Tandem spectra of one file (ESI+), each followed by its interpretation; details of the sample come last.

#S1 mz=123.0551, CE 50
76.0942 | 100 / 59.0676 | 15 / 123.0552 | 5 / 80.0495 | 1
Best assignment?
Best ion formula, uncertain: C6H7N2O+. Some main peaks are unassigned, so the spectrum may be mixed. The spectrum may be mixed. Retention 412 s.

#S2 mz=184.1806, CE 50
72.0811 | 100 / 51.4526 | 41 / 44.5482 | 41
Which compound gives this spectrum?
Ion C10H22N3+, likely [M+H]+ of C10H21N3; structure open. A better scan would help confirm this. Estimated probability 0.76. The spectrum may be mixed. Retention 412 s.
Annotated peaks: 72.0811 C4H10N+

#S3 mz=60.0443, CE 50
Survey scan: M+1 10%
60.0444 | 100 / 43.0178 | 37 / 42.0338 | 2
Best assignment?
The ion is C2H6NO+. Likely class: Carboximidic acids and derivatives. Estimated probability 1.00. Retention 412 s.
Annotated peaks: 42.0338 C2H4N+; 43.0178 C2H3O+; 60.0444 C2H6NO+ (precursor)

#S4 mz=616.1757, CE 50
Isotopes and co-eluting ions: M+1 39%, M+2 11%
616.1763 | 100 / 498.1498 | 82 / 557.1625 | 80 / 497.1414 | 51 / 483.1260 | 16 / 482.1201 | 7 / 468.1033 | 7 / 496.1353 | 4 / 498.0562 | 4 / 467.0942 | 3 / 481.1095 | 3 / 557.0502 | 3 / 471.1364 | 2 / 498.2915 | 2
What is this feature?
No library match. Formula candidates: C28H30N3O13+, score 0.25. Retention 413 s.

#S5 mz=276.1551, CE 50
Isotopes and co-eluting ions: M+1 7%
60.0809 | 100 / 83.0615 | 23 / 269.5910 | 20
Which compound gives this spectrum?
Best ion formula, uncertain: C11H22N3O5+. A better scan would help confirm this. Estimated probability 0.70. Retention 413 s.
Annotated peaks: 60.0809 C3H10N+

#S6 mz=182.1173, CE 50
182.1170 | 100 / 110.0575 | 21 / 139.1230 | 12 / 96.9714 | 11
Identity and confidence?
Best ion formula, uncertain: C10H16NO2+. The spectrum may be mixed. Retention 413 s.

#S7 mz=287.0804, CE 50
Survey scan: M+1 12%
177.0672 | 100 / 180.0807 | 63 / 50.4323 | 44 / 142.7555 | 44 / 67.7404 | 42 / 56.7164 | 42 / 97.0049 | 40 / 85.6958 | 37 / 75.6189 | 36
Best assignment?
Best ion formula, uncertain: C9H21O6P2+. A better scan would help confirm this. Some main peaks are unassigned, so the spectrum may be mixed. Retention 413 s.

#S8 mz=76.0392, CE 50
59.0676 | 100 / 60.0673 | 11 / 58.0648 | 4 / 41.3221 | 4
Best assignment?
Best ion formula, uncertain: C2H6NO2+. The spectrum may be mixed. Retention 413 s.

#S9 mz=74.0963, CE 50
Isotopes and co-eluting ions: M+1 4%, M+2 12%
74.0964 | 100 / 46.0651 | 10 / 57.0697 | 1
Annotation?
The ion is C4H12N+. Likely class: Organonitrogen compounds. Possibly formed in the source. Estimated probability 1.00. Retention 414 s.
Annotated peaks: 46.0651 C2H8N+; 57.0697 C4H9+; 74.0964 C4H12N+ (precursor)

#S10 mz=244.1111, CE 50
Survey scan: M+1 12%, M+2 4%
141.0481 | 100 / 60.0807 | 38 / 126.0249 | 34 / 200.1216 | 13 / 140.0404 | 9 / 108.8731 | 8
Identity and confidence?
[M+H]+ of C10H17N3O2S, probably S-methyl-ergothioneine, CSc1ncc(CC(C(=O)[O-])[N+](C)(C)C)[nH]1. Likely class: Carboxylic acids and derivatives. Estimated probability 0.81. Retention 414 s.
Ranked candidates for C10H17N3O2S [M+H]+: S-methyl-ergothioneine, CSc1ncc(CC(C(=O)[O-])[N+](C)(C)C)[nH]1 0.81; something else 0.19
Annotated peaks: 60.0807 C3H10N+ protonated trimethylamine; 126.0249 C5H6N2S+•; 141.0481 C6H9N2S+; 200.1216 C9H18N3S+

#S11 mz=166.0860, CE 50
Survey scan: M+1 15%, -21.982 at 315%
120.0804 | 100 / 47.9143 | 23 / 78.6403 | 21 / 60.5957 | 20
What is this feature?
Ion C9H12NO2+, likely [M+H]+ of C9H11NO2; structure open. A better scan would help confirm this. Estimated probability 0.79. Retention 414 s.
Ranked candidates for C9H11NO2 [M+H]+: Phenylalanine, NC(Cc1ccccc1)C(=O)O 0.13; something else 0.87
Annotated peaks: 120.0804 C8H10N+

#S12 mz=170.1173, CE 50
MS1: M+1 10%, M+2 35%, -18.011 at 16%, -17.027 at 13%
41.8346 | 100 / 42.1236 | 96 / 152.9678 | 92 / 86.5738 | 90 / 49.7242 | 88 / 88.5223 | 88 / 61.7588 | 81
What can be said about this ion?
The ion is C9H16NO2+. A better scan would help confirm this. Some main peaks are unassigned, so the spectrum may be mixed. Retention 414 s.

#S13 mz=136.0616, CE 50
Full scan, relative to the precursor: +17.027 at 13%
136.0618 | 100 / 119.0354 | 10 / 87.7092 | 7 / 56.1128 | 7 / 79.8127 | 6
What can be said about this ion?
The ion is C5H6N5+. A better scan would help confirm this. Retention 414 s.

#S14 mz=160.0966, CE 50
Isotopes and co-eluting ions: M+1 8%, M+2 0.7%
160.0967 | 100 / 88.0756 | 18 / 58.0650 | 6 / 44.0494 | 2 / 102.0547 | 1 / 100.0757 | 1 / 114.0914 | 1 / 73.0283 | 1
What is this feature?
[M+H]+ of C7H13NO3, probably Betonicine, C[N+]1(C)CC(O)CC1C(=O)[O-]. Estimated probability 0.86. Retention 415 s.
Ranked candidates: Betonicine, C[N+]1(C)CC(O)CC1C(=O)[O-] as [M+H]+ 0.86; 4-methyl-1,4-oxazepane-6-carboxylic acid, CN1CCOCC(C(=O)O)C1 as [M+H]+ 0.05; 4-hydroxy-1,1-dimethyl-3-pyrrolidin-1-iumcarboxylic acid, C[N+]1(C)CC(O)C(C(=O)O)C1 as [M]+ 0.04; something else 0.05
Annotated peaks: 44.0494 C2H6N+; 58.0650 C3H8N+ dimethyliminium; 88.0756 C4H10NO+; 100.0757 C5H10NO+; 102.0547 C4H8NO2+; 160.0967 C7H14NO3+ (precursor)

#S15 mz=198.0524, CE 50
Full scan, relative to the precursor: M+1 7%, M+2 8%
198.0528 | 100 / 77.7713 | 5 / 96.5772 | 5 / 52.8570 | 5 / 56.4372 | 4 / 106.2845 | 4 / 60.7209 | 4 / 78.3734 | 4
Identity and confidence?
The ion is C7H13KNO3+. This ion alone may not settle the call. Retention 415 s.

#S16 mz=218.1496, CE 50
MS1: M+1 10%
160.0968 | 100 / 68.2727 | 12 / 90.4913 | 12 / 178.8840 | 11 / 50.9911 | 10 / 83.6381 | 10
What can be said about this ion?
Best ion formula, uncertain: C9H20N3O3+. A better scan would help confirm this. Estimated probability 0.85. Retention 415 s.
Annotated peaks: 160.0968 C7H14NO3+

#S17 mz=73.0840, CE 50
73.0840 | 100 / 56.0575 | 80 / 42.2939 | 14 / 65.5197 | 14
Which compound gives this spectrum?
The ion is C4H10N+. What was isolated is the M+1 isotope of that ion. Retention 415 s.

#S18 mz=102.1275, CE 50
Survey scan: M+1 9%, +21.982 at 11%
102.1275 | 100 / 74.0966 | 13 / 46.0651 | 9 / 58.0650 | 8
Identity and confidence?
[M+H]+ of C6H15N, probably Triethylamine, CCN(CC)CC. Likely class: Organonitrogen compounds. Estimated probability 0.71. Retention 415 s.
Ranked candidates for C6H15N [M+H]+: Triethylamine, CCN(CC)CC 0.71; something else 0.29
Annotated peaks: 46.0651 C2H8N+; 58.0650 C3H8N+; 74.0966 C4H12N+; 102.1275 C6H16N+ (precursor)

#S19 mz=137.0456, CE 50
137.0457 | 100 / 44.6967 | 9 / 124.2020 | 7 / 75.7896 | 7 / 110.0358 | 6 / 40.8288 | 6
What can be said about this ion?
The ion is C5H5N4O+. A better scan would help confirm this. Retention 415 s.

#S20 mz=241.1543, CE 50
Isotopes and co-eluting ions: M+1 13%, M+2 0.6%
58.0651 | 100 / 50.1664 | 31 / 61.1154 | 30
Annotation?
The ion is C12H21N2O3+. A better scan would help confirm this. Estimated probability 0.97. Retention 415 s.
Ranked candidates for C12H17NO3 [M+NH4]+: Ethamivan, CCN(CC)C(=O)c1ccc(O)c(OC)c1 0.13; something else 0.87
Annotated peaks: 58.0651 C3H8N+

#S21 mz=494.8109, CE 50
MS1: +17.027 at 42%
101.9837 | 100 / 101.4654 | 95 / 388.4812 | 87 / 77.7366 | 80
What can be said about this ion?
Reads as inorganic or metal-containing ion. A better scan would help confirm this. Estimated probability 0.78. Retention 415 s.

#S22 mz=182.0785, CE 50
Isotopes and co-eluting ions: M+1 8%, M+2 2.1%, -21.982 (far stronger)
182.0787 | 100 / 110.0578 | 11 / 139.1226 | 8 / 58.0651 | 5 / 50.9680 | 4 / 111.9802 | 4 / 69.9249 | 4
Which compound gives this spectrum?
Ion C7H13NNaO3+, likely [M+Na]+ of C7H13NO3; structure open. Retention 415 s.

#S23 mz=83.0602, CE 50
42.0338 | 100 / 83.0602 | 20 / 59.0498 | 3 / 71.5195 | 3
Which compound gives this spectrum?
The ion is C4H7N2+. Estimated probability 0.99. Retention 416 s.
Annotated peaks: 42.0338 C2H4N+; 83.0602 C4H7N2+ (precursor)

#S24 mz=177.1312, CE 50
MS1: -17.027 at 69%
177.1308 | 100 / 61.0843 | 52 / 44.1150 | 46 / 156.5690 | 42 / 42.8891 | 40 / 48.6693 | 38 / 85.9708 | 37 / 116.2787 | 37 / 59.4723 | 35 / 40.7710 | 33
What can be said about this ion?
Best ion formula, uncertain: C8H18NO3+. What was isolated is the M+1 isotope of that ion. Retention 416 s.

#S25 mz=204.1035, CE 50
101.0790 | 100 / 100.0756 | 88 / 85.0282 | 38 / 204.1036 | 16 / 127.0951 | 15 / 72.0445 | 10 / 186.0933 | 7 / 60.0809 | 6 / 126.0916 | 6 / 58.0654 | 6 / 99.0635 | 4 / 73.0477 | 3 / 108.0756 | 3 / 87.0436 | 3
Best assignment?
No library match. Formula: undetermined. Small ions: 126.0916 C7H12NO+, 100.0756 C5H10NO+, 85.0282 C4H5O2+, 72.0445 C3H6NO+, 60.0809 C3H10N+, 58.0654 C3H8N+. Possible markers: 85.0282 (the acylcarnitine marker). The spectrum may be mixed. Retention 416 s.

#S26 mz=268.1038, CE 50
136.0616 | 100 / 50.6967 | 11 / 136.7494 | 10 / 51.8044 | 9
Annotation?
The ion is C10H14N5O4+. A better scan would help confirm this. Estimated probability 0.95. Retention 416 s.
Ranked candidates for C10H13N5O4 [M+H]+: 2-(hydroxymethyl)-5-(2-imino-1H-purin-9-yl)oxolane-3,4-diol, N=c1nc2c(c[nH]1)ncn2C1OC(CO)C(O)C1O 0.16; Adenosine, Nc1ncnc2c1ncn2C1OC(CO)C(O)C1O 0.05; 2-(6-aminopurin-9-yl)oxane-3,4,5-triol, Nc1ncnc2c1ncn2C1OCC(O)C(O)C1O 0.05; something else 0.74
Annotated peaks: 136.0616 C5H6N5+

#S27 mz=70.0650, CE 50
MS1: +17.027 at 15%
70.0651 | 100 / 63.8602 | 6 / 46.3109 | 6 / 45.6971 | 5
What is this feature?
The ion is C4H8N+. A better scan would help confirm this. Retention 416 s.

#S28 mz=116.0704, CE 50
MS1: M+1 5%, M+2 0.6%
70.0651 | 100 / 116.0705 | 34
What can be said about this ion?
Ion C5H10NO2+, likely [M+H]+ of C5H9NO2; structure open. A better scan would help confirm this. Estimated probability 0.78. Retention 416 s.
Ranked candidates for C5H9NO2 [M+H]+: Proline, O=C(O)C1CCCN1 0.33; something else 0.67
Annotated peaks: 70.0651 C4H8N+; 116.0705 C5H10NO2+ (precursor)

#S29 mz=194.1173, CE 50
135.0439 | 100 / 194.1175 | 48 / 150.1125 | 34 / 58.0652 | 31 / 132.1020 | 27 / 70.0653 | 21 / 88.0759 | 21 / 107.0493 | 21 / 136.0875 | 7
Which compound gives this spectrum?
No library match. Formula: undetermined. Losses from the precursor: C3H9N to 135.0439. Small ions: 132.1020 C6H14NO2+, 107.0493 C7H7O+, 88.0759 C4H10NO+, 70.0653 C4H8N+, 58.0652 C3H8N+. Possible markers: 70.0653 (proline immonium). The spectrum may be mixed. Retention 417 s.

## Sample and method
Organism or sample type: Homo sapiens (uninfected)
Mass spectrometer: Thermo Orbitrap Exploris 240
Material: red blood cells
Time: 12 h
Health: uninfected
Treatment: vehicle (DMSO)
Sample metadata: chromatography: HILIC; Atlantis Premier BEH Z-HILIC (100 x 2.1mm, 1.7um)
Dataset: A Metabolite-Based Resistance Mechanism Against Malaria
